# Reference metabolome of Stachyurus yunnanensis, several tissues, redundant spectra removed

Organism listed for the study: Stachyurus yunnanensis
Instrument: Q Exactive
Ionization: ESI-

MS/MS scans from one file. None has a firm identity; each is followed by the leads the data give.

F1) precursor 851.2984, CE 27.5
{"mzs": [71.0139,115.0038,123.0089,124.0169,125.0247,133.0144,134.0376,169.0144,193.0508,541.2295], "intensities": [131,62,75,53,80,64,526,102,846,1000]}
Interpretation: Ion formula probably C40H51O20-.
Peaks:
- 541.2295: C26H37O12-
- 193.0508: C10H9O4-
- 169.0144: C7H5O5-
- 134.0376: C8H6O2-•
- 133.0144: C4H5O5-
- 125.0247: C6H5O3-
- 115.0038: C4H3O4-
- 71.0139: C3H3O2-

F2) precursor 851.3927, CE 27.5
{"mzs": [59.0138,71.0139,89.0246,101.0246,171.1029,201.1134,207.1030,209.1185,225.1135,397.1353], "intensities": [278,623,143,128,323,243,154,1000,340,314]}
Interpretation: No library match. No confident formula. Fragments with one fitting formula: 171.1029 C9H15O3-, 101.0246 C4H5O3-, 89.0246 C3H5O3-, 71.0139 C3H3O2-, 59.0138 C2H3O2-.

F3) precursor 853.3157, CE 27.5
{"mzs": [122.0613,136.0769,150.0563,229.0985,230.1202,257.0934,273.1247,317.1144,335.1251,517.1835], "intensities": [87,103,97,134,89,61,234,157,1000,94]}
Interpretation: Ion formula probably C41H49N4O16-.
Peaks:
- 517.1835: C25H29N2O10-
- 335.1251: C16H19N2O6-
- 317.1144: C16H17N2O5-
- 273.1247: C15H17N2O3-
- 257.0934: C14H13N2O3-
- 229.0985: C13H13N2O2-
- 150.0563: C8H8NO2-
- 136.0769: C8H10NO-
- 122.0613: C7H8NO-

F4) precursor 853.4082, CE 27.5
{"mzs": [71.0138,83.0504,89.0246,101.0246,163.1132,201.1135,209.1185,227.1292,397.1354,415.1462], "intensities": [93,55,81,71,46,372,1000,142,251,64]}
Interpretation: Ion formula probably C39H65O20-.
Peaks:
- 415.1462: C15H27O13-
- 397.1354: C15H25O12-
- 227.1292: C12H19O4-
- 209.1185: C12H17O3-
- 201.1135: C10H17O4-
- 163.1132: C11H15O-
- 101.0246: C4H5O3-
- 89.0246: C3H5O3-
- 83.0504: C5H7O-
- 71.0138: C3H3O2-

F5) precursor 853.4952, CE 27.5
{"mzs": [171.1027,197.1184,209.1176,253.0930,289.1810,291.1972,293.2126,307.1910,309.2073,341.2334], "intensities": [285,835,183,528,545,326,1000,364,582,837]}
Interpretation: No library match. No confident formula. Fragments with one fitting formula: 171.1027 C9H15O3-.

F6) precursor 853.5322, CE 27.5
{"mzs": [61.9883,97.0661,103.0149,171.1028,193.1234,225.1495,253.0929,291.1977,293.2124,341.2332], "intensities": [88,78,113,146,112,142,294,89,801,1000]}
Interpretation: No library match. No confident formula. Fragments with one fitting formula: 171.1028 C9H15O3-, 97.0661 C6H9O-.

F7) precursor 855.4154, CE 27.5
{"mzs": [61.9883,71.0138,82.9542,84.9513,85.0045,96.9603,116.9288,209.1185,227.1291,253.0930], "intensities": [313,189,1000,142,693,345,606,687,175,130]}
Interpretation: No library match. No confident formula. Fragments with one fitting formula: 71.0138 C3H3O2-.

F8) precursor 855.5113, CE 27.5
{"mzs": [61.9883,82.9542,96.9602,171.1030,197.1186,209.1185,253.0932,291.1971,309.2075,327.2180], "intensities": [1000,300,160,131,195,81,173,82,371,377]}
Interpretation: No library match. No confident formula. Fragments with one fitting formula: 171.1030 C9H15O3-.

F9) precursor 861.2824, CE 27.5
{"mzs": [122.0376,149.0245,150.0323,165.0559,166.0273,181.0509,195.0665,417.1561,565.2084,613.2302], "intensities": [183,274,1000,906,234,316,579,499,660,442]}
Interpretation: C41H49O20-; most likely C41H50O20 as [M-H]-. No structure assigned.
Peaks:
- 613.2302: C32H37O12-
- 565.2084: C31H33O10-
- 417.1561: C22H25O8-
- 195.0665: C10H11O4-
- 181.0509: C9H9O4-
- 166.0273: C8H6O4-•
- 165.0559: C9H9O3-
- 150.0323: C8H6O3-•
- 149.0245: C8H5O3-
- 122.0376: C7H6O2-•

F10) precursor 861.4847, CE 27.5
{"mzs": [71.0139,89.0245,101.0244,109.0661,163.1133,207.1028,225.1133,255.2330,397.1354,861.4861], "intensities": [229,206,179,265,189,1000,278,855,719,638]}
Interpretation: C43H73O17-; most likely C43H74O17 as [M-H]-. No structure assigned.
Peaks:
- 861.4861: C43H73O17- precursor
- 397.1354: C15H25O12-
- 255.2330: C16H31O2-
- 225.1133: C12H17O4-
- 207.1028: C12H15O3-
- 163.1133: C11H15O-
- 109.0661: C7H9O-
- 101.0244: C4H5O3-
- 89.0245: C3H5O3-
- 71.0139: C3H3O2-

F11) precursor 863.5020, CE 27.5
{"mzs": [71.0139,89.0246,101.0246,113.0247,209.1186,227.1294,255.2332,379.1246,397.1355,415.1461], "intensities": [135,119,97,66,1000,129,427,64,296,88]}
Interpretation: Ion formula probably C43H75O17-.
Peaks:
- 415.1461: C15H27O13-
- 397.1355: C15H25O12-
- 379.1246: C15H23O11-
- 255.2332: C16H31O2-
- 227.1294: C12H19O4-
- 209.1186: C12H17O3-
- 113.0247: C5H5O3-
- 101.0246: C4H5O3-
- 89.0246: C3H5O3-
- 71.0139: C3H3O2-

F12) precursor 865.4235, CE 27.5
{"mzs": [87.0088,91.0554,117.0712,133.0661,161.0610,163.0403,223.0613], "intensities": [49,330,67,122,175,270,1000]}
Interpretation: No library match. No confident formula. Fragments with one fitting formula: 117.0712 C9H9-, 91.0554 C7H7-.

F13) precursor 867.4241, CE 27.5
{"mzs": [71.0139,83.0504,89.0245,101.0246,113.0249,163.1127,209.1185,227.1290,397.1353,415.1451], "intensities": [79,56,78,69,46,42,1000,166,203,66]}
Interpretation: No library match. No confident formula. Fragments with one fitting formula: 101.0246 C4H5O3-, 89.0245 C3H5O3-, 83.0504 C5H7O-, 71.0139 C3H3O2-.

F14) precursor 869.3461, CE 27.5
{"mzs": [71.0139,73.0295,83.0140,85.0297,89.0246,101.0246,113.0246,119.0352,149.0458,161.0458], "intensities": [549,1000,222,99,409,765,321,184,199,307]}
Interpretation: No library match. No confident formula. Fragments with one fitting formula: 161.0458 C6H9O5-, 149.0458 C5H9O5-, 119.0352 C4H7O4-, 113.0246 C5H5O3-, 101.0246 C4H5O3-, 89.0246 C3H5O3-, 85.0297 C4H5O2-, 83.0140 C4H3O2-, 73.0295 C3H5O2-, 71.0139 C3H3O2-. Possible markers: 161.0458 (hexose fragment), 113.0246 (hexuronic acid or hexose fragment), 89.0246 (lactate).

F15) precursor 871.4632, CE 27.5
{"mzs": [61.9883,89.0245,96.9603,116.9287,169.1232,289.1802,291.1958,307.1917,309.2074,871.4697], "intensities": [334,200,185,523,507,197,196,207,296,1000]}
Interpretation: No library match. No confident formula. Fragments with one fitting formula: 89.0245 C3H5O3-. Possible markers: 89.0245 (lactate).

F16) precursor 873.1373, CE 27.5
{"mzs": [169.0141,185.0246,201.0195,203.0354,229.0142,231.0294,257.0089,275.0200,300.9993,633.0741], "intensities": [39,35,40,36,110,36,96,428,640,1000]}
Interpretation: Ion formula probably C38H33O24-. Class: Tannins.
Peaks:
- 633.0741: C27H21O18-
- 275.0200: C13H7O7-

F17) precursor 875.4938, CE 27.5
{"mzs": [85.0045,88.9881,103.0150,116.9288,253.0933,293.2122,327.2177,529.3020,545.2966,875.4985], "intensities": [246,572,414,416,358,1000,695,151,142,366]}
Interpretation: Ion formula probably C45H76ClO14-.
Peaks:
- 875.4985: C45H76ClO14- precursor
- 545.2966: C27H45O11-
- 529.3020: C27H45O10-
- 327.2177: C18H31O5-
- 293.2122: C18H29O3-
- 253.0933: C9H17O8-
- 88.9881: C2HO4-

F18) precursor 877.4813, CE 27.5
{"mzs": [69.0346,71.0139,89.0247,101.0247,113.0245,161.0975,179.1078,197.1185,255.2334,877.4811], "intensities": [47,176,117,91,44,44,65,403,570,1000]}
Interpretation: Ion formula probably C43H73O18-.
Peaks:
- 877.4811: C43H73O18- precursor
- 255.2334: C16H31O2-
- 197.1185: C11H17O3-
- 179.1078: C11H15O2-
- 161.0975: C11H13O-
- 113.0245: C5H5O3-
- 101.0247: C4H5O3-
- 89.0247: C3H5O3-
- 71.0139: C3H3O2-
- 69.0346: C4H5O-

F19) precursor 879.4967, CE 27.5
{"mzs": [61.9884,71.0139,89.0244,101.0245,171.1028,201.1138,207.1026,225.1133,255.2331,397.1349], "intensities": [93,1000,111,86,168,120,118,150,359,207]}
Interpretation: C43H75O18-; most likely C43H76O18 as [M-H]-. No structure assigned.
Peaks:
- 397.1349: C15H25O12-
- 255.2331: C16H31O2-
- 225.1133: C12H17O4-
- 207.1026: C12H15O3-
- 201.1138: C10H17O4-
- 171.1028: C9H15O3-
- 101.0245: C4H5O3-
- 89.0244: C3H5O3-
- 71.0139: C3H3O2-

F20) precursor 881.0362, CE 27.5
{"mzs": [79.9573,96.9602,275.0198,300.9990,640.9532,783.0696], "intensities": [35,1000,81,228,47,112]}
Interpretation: Ion formula probably C34H25O26S-. Class: Tannins.
Peaks:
- 783.0696: C34H23O22- (loss of H2O4S)
- 275.0198: C13H7O7-
- 96.9602: HO4S-

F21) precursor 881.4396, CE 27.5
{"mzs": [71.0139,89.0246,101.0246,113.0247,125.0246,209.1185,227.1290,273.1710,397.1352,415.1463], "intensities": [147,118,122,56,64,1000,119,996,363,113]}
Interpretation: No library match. No confident formula. Fragments with one fitting formula: 125.0246 C6H5O3-, 113.0247 C5H5O3-, 101.0246 C4H5O3-, 89.0246 C3H5O3-, 71.0139 C3H3O2-.

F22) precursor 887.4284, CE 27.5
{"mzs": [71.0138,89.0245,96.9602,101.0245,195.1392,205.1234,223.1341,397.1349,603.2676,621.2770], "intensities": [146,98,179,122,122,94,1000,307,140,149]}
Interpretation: Ion formula probably C43H67O19-.
Peaks:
- 621.2770: C28H45O15-
- 603.2676: C28H43O14-
- 397.1349: C15H25O12-
- 223.1341: C13H19O3-
- 205.1234: C13H17O2-
- 195.1392: C12H19O2-
- 101.0245: C4H5O3-
- 89.0245: C3H5O3-
- 71.0138: C3H3O2-

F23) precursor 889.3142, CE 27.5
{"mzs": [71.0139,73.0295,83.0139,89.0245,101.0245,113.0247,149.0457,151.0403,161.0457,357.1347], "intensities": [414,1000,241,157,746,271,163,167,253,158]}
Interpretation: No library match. No confident formula. Fragments with one fitting formula: 149.0457 C5H9O5-, 113.0247 C5H5O3-, 101.0245 C4H5O3-, 89.0245 C3H5O3-, 83.0139 C4H3O2-, 73.0295 C3H5O2-, 71.0139 C3H3O2-. Possible markers: 113.0247 (hexuronic acid or hexose fragment), 89.0245 (lactate).

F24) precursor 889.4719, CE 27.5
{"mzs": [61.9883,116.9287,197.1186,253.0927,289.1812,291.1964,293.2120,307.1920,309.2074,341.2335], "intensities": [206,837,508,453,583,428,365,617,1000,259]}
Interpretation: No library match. No confident formula.

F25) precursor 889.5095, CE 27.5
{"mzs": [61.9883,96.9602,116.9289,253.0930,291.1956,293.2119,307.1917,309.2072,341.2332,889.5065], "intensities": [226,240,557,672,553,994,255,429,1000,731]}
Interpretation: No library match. No confident formula.

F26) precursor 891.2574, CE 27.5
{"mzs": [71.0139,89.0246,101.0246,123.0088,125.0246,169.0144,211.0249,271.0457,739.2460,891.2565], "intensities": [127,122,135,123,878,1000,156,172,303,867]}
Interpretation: C41H47O22-; most likely C41H48O22 as [M-H]-. No structure assigned.
Peaks:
- 891.2565: C41H47O22- precursor
- 739.2460: C34H43O18- (loss of C7H4O4)
- 271.0457: C11H11O8-
- 211.0249: C9H7O6-
- 169.0144: C7H5O5-
- 125.0246: C6H5O3-
- 101.0246: C4H5O3-
- 89.0246: C3H5O3-
- 71.0139: C3H3O2-

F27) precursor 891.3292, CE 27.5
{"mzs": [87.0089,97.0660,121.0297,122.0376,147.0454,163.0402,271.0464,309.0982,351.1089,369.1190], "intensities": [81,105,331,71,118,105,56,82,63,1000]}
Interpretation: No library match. No confident formula. Fragments with one fitting formula: 97.0660 C6H9O-, 87.0089 C3H3O3-.

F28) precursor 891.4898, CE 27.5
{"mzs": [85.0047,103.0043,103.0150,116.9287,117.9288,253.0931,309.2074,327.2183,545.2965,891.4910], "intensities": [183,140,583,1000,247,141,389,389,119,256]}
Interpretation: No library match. No confident formula. Fragments with one fitting formula: 103.0043 C3H3O4-.

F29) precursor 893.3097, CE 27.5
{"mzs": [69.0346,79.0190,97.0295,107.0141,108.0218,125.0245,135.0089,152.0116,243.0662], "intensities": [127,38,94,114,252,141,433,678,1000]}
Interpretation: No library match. No confident formula. Fragments with one fitting formula: 125.0245 C6H5O3-, 97.0295 C5H5O2-, 69.0346 C4H5O-.

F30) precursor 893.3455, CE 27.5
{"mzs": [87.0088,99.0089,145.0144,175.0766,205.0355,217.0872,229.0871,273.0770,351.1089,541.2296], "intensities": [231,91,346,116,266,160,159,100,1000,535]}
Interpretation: Ion formula probably C43H57O20-.
Peaks:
- 541.2296: C26H37O12-
- 351.1089: C17H19O8-
- 273.0770: C15H13O5-
- 229.0871: C14H13O3-
- 217.0872: C13H13O3-
- 205.0355: C7H9O7-
- 175.0766: C11H11O2-
- 145.0144: C5H5O5-
- 99.0089: C4H3O3-
- 87.0088: C3H3O3-

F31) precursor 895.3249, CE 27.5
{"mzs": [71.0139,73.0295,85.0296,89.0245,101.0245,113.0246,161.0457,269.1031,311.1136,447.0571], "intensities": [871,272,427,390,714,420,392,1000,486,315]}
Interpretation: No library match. No confident formula. Fragments with one fitting formula: 113.0246 C5H5O3-, 101.0245 C4H5O3-, 89.0245 C3H5O3-, 85.0296 C4H5O2-, 73.0295 C3H5O2-, 71.0139 C3H3O2-. Possible markers: 113.0246 (hexuronic acid or hexose fragment), 89.0245 (lactate).

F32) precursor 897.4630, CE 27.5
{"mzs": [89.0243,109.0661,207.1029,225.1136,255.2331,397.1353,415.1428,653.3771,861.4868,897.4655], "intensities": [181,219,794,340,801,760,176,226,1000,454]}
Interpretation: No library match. No confident formula. Neutral losses: HCl to 861.4868. Fragments with one fitting formula: 109.0661 C7H9O-, 89.0243 C3H5O3-. Possible markers: 89.0243 (lactate).

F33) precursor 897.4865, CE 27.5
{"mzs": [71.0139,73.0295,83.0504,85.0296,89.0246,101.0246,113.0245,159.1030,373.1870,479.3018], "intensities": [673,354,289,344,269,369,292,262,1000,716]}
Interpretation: Ion formula probably C46H73O17-.
Peaks:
- 479.3018: C27H43O7-
- 373.1870: C18H29O8-
- 159.1030: C8H15O3-
- 113.0245: C5H5O3-
- 101.0246: C4H5O3-
- 89.0246: C3H5O3-
- 85.0296: C4H5O2-
- 83.0504: C5H7O-
- 73.0295: C3H5O2-
- 71.0139: C3H3O2-

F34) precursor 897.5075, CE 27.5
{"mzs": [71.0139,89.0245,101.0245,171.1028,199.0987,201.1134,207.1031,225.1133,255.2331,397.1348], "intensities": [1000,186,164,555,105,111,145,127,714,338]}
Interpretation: C43H77O19-; most likely C43H78O19 as [M-H]-. No structure assigned.
Peaks:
- 397.1348: C15H25O12-
- 255.2331: C16H31O2-
- 225.1133: C12H17O4-
- 207.1031: C12H15O3-
- 201.1134: C10H17O4-
- 199.0987: C10H15O4-
- 171.1028: C9H15O3-
- 101.0245: C4H5O3-
- 89.0245: C3H5O3-
- 71.0139: C3H3O2-
